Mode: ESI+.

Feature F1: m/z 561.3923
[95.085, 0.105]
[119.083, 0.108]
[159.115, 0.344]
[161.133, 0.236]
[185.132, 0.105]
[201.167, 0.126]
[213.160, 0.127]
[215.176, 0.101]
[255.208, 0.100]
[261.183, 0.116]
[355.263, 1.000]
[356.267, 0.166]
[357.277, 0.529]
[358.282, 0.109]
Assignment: Low-mass fragments fit 159.115 C12H15+, 95.085 C7H11+. Elutes at 7.6 min.

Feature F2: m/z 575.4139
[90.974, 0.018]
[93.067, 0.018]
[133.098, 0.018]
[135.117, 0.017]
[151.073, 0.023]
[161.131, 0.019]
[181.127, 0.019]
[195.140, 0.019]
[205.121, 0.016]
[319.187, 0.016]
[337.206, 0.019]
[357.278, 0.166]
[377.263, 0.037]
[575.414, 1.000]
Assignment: Low-mass fragments fit 161.131 C12H17+, 135.117 C10H15+. Elutes at 7.6 min.

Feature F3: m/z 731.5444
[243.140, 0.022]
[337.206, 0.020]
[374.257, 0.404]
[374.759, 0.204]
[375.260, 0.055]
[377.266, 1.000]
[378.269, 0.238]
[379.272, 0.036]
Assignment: Likely the lipid MG 18:2 (C21H38O4, [2M+Na]+). Another ion of the same compound would help confirm this. Elutes at 7.6 min.

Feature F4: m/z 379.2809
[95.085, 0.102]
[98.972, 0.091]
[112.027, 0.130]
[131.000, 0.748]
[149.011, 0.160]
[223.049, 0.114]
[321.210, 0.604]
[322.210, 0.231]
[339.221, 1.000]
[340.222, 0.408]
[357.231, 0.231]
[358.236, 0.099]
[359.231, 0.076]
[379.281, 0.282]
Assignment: Low-mass fragments fit 95.085 C7H11+. Elutes at 8.1 min.

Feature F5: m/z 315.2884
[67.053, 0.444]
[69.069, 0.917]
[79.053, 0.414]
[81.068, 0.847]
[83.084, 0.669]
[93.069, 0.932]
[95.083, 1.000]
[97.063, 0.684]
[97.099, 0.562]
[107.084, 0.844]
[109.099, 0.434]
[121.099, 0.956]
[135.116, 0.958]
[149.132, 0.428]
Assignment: C19H39O3+; most likely C19H38O3 as [M+H]+. No structure assigned. Elutes at 8.1 min.
Annotated peaks: 149.132 = C11H17+; 135.116 = C10H15+; 121.099 = C9H13+; 109.099 = C8H13+; 107.084 = C8H11+; 97.099 = C7H13+; 97.063 = C6H9O+; 93.069 = C7H9+; 83.084 = C6H11+; 81.068 = C6H9+; 79.053 = C6H7+; 69.069 = C5H9+; 67.053 = C5H7+

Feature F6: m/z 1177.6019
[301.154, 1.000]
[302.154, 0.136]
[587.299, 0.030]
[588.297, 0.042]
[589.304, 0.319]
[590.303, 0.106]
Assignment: Tentative composition C66H81N8O12+. Another ion of the same compound would help confirm this. Elutes at 9.1 min.

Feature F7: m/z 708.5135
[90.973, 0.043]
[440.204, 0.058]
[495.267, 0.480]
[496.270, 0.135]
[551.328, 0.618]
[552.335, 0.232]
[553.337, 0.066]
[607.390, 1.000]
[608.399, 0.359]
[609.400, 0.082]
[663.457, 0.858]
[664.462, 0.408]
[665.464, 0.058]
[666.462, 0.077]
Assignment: Ranked ion formulas (unconfirmed): C37H75NO9P+ (score 0.22, explains 92%). Elutes at 11.2 min.

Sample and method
Sample origin: Homo sapiens
Instrument: maXis
Preparation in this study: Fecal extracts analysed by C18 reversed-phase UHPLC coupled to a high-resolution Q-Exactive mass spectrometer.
Material: feces
Clinical group: ulcerative colitis
Dataset: IBD Severity Part 2 Human Samples
Accession: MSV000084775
